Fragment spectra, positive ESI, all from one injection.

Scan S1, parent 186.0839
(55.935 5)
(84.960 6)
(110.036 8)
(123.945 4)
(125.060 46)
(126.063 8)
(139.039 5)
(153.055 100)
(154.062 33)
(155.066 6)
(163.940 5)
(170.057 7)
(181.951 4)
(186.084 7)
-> Likely formula C9H12O4 ([M+H]+, ion C9H13O4+). The selected precursor is its M+1 isotope peak. Retention 110 s.

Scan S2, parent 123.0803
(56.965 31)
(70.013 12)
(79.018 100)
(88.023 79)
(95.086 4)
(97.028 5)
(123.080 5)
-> Likely formula C8H10O ([M+H]+, ion C8H11O+). Much of the strong signal is not assigned to this ion. Retention 121 s.

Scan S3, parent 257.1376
(57.034 3)
(86.096 4)
(105.070 16) "C8H9+"
(119.048 3)
(133.065 44) "C9H9O+"
(137.060 100) "C8H9O2+"
(140.068 13)
(163.075 4)
(165.091 37) "C10H13O2+ (loss of C3H8O3)"
(179.166 3)
-> Tentatively 2-[4-(3-Hydroxypropyl)-2-methoxyphenoxy]-1,3-propanediol, COc1cc(CCCO)ccc1OC(CO)CO (C13H20O5, [M+H]+). Class: Phenol ethers. Retention 132 s.
Ranked candidates for C13H20O5 [M+H]+: 2-[4-(3-Hydroxypropyl)-2-methoxyphenoxy]-1,3-propanediol, COc1cc(CCCO)ccc1OC(CO)CO, p=0.64 | not listed, p=0.36

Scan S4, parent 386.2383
(85.029 8) "C4H5O2+"
(89.060 53) "C4H9O2+"
(103.039 100) "C4H7O3+"
(123.116 7) "C9H15+"
(131.070 8) "C6H11O3+"
(133.086 36) "C6H13O3+"
(147.066 10) "C6H11O4+"
(177.112 9) "C8H17O4+"
(238.756 7)
(241.776 8)
(259.978 6)
(278.229 7)
(341.182 37) "C14H29O9+ (loss of C2H7N)"
(386.238 10) "C16H36NO9+ precursor"
-> Likely formula C16H32O9 ([M+NH4]+, ion C16H36NO9+). Retention 133 s.
Ranked candidates for C16H32O9 [M+NH4]+: CCOC(=O)COCCOCCOCCOCCOCCOCCO, p=0.15 | not listed, p=0.85

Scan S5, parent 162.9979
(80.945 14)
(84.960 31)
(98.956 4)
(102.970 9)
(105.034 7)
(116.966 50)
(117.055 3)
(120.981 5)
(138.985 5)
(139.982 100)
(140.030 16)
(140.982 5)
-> Likely inorganic or metal-containing ion. This scan alone may not settle the call. Retention 135 s.

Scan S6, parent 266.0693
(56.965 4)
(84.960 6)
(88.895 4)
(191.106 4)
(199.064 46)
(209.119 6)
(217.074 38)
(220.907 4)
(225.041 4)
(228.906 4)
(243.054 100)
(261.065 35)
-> Likely metal adduct ion. Retention 138 s.

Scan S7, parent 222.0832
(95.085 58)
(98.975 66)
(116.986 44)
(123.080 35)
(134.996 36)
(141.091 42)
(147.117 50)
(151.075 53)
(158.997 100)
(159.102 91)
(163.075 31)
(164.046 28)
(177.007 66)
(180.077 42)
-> No confident match or formula. Retention 141 s.

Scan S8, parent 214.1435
(84.044 9) "C4H6NO+"
(84.960 10)
(88.076 12) "C4H10NO+"
(93.037 8)
(93.070 8) "C7H9+"
(95.085 31) "C7H11+"
(131.930 14)
(149.940 100)
(155.107 9) "C9H15O2+ (loss of C2H5NO)"
(168.138 99) "C10H18NO+ (loss of CH2O2)"
(176.937 9)
(177.091 8)
(196.133 29) "C11H18NO2+ (loss of H2O)"
(214.144 61) "C11H20NO3+ precursor"
-> The ion is C11H20NO3+. Retention 144 s.

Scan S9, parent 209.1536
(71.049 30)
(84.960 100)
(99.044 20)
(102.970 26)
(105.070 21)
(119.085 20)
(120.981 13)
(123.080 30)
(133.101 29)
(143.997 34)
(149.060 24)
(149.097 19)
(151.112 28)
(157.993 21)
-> Tentative composition C13H21O2+. Retention 145 s.

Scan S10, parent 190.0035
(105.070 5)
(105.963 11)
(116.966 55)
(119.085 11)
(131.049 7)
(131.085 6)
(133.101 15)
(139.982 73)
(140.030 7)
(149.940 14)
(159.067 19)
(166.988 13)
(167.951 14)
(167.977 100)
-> Likely inorganic or metal-containing ion. Retention 149 s.

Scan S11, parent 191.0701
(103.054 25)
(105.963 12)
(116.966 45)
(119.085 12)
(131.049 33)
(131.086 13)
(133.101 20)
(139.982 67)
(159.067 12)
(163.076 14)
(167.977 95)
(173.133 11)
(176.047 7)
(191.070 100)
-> Tentative composition C11H11O3+. Much of the strong signal is not assigned to this ion. Retention 150 s.

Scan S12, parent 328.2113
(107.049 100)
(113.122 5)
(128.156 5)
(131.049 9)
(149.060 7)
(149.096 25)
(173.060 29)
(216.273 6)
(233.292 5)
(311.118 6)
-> Candidate ion formulas, none certain: C17H30NO5+ 0.77. Under C17H30NO5+: peaks explained: 173.060 C11H9O2+, 149.096 C10H13O+, 149.060 C9H9O2+, 131.049 C9H7O+, 107.049 C7H7O+. Retention 153 s.

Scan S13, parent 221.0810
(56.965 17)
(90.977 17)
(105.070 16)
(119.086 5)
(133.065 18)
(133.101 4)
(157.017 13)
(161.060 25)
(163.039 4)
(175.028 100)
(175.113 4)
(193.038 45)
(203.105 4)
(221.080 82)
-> The ion is C12H13O4+. This scan alone may not settle the call. Much of the strong signal is not assigned to this ion. Retention 162 s.

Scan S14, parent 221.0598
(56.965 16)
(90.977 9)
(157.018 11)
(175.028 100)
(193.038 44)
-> Tentative composition C10H10ClN4+. This scan alone may not settle the call. Much of the strong signal is not assigned to this ion. Retention 164 s.

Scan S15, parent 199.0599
(55.935 5)
(74.097 7)
(88.968 6)
(95.049 20) "C6H7O+"
(123.044 17) "C7H7O2+ (loss of C2H4O3)"
(125.003 13)
(128.951 29)
(135.945 10)
(140.047 100) "C7H8O3+•"
(146.961 22)
(153.956 9)
(155.070 22) "C8H11O3+ (loss of CO2)"
(158.961 11)
(181.049 5) "C9H9O4+ (loss of H2O)"
-> [M+H]+ of C9H10O5; a weak lead is Syringic acid, COc1cc(C(=O)O)cc(OC)c1O or something close to it. Class: Benzene and substituted derivatives. Retention 181 s.
Ranked candidates for C9H10O5 [M+H]+: Syringic acid, COc1cc(C(=O)O)cc(OC)c1O, p=0.42 | 3-Hydroxy-4,5-dimethoxybenzoic acid, COc1cc(C(=O)O)cc(O)c1OC, p=0.18 | not listed, p=0.40

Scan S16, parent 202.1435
(71.086 11) "C5H11+"
(84.960 6)
(86.060 100) "C4H8NO+"
(87.044 7) "C4H7O2+"
(99.080 7) "C6H11O+"
(104.071 18) "C4H10NO2+ (loss of C6H10O)"
(162.007 4)
-> [M+H]+ of C10H19NO3; a weak lead is GABA-C6:0, CCCCCC(=O)NCCCC(=O)O or something close to it. This structure is predicted, not taken from a compound database. Class: Carboxylic acids and derivatives. Retention 182 s.
Ranked candidates for C10H19NO3 [M+H]+: GABA-C6:0, CCCCCC(=O)NCCCC(=O)O (in silico), p=0.63 | 4-(3-methylpentanoylamino)butanoic acid, CCC(C)CC(=O)NCCCC(=O)O, p=0.04 | not listed, p=0.33

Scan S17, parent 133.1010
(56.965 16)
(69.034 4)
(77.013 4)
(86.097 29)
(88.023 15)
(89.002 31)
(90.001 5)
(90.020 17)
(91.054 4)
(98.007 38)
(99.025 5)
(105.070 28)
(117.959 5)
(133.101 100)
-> Precursor loses C2H4 to 105.070, C3H6 to 91.054. Small ions: 105.070 C8H9+, 91.054 C7H7+. Retention 187 s.

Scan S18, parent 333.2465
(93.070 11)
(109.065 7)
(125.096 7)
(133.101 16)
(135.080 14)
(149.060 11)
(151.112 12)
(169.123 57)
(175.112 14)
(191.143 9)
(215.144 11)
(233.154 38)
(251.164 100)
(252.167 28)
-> Small ions: 133.101 C10H13+, 125.096 C8H13O+, 109.065 C7H9O+, 93.070 C7H9+. Retention 191 s.

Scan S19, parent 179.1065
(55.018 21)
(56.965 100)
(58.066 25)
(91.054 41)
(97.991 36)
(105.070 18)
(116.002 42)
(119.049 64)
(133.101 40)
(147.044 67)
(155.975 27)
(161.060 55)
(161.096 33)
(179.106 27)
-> The ion is C11H15O2+. May be an in-source fragment. Retention 191 s.

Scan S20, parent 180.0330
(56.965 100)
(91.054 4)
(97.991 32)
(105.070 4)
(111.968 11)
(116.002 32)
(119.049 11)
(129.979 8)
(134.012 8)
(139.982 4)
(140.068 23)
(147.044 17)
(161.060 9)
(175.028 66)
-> Likely calcium adduct ion: CaC7H10NO2+. Retention 194 s.

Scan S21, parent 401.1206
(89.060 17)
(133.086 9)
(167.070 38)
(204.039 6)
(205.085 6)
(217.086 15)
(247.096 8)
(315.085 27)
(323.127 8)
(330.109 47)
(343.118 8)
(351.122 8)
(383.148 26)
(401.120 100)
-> Likely metal adduct ion. Retention 195 s.

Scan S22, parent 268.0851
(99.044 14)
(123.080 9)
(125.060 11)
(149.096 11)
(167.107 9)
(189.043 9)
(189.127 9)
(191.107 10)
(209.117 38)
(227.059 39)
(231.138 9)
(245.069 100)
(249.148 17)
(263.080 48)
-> Small ions: 125.060 C7H9O2+, 99.044 C5H7O2+. Retention 195 s.

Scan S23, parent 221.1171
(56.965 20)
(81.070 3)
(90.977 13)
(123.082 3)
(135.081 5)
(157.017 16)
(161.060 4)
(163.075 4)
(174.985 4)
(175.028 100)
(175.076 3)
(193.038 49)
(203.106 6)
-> Likely formula C13H16O3 ([M+H]+, ion C13H17O3+). Much of the strong signal is not assigned to this ion. Retention 204 s.

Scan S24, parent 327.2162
(59.050 100) "C3H7O+"
(71.050 9) "C4H7O+"
(83.049 11) "C5H7O+"
(93.070 21) "C7H9+"
(99.044 12) "C5H7O2+"
(107.086 29) "C8H11+"
(109.065 12) "C7H9O+"
(109.101 7) "C8H13+"
(125.097 12) "C8H13O+"
(127.075 8) "C7H11O2+"
(137.059 7) "C8H9O2+"
(147.118 7)
(153.091 8) "C9H13O2+"
(245.070 12)
-> Likely formula C18H30O5 ([M+H]+, ion C18H31O5+). Retention 212 s.

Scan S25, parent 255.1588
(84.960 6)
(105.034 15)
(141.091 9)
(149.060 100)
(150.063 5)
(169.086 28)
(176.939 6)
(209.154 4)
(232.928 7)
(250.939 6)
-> Tentative composition C14H23O4+. Much of the strong signal is not assigned to this ion. Retention 214 s.

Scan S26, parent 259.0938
(67.055 7) "C5H7+"
(71.049 6) "C4H7O+"
(85.029 10) "C4H5O2+"
(86.060 63)
(87.044 12) "C4H7O2+"
(93.070 7) "C7H9+"
(95.086 46) "C7H11+"
(104.071 37)
(109.101 21) "C8H13+"
(119.086 16) "C9H11+"
(137.096 23) "C9H13O+"
(155.107 100) "C9H15O2+"
(156.110 17)
(240.160 13)
-> Tentative composition C13H16NaO4+. Another ion of the same compound would help confirm this. Retention 216 s.

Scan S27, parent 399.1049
(57.908 4)
(71.086 5) "C5H11+"
(99.044 7) "C5H7O2+"
(101.060 5) "C5H9O2+"
(114.861 5)
(129.055 8) "C6H9O3+"
(184.855 5)
(187.036 23) "C9H8NaO3+"
(201.053 39) "C10H10NaO3+"
(204.040 69) "C9H9NaO4+•"
(218.055 13) "C10H11NaO4+•"
(377.139 13)
(399.105 100) "C19H20NaO8+ precursor"
-> Likely formula C19H20O8 ([M+Na]+, ion C19H20NaO8+). Retention 220 s.
Ranked candidates for C19H20O8 [M+Na]+: COc1cc(C(=O)COc2c(OC)cc(C=O)cc2OC)cc(OC)c1O (in silico), p=0.07 | COc1cc(C(=O)C(CO)Oc2c(OC)cc(C=O)cc2OC)ccc1O (in silico), p=0.06 | not listed, p=0.87

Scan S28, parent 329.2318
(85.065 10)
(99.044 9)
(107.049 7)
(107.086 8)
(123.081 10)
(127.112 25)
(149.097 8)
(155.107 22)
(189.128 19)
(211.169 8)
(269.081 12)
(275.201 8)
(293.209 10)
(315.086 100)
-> Tentative composition C18H33O5+. This scan alone may not settle the call. Much of the strong signal is not assigned to this ion. Retention 229 s.

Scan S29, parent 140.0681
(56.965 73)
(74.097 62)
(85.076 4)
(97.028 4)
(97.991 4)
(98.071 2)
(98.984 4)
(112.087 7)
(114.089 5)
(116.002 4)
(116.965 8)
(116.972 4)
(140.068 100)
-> Unassigned. Retention 230 s.

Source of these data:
Source: Homo sapiens
MS platform: Q Exactive
Dose: 1 mg feces
Method: C18 RP-UHPLC Q Exactive positive
Material: feces
Dilution factor: DF10
Project: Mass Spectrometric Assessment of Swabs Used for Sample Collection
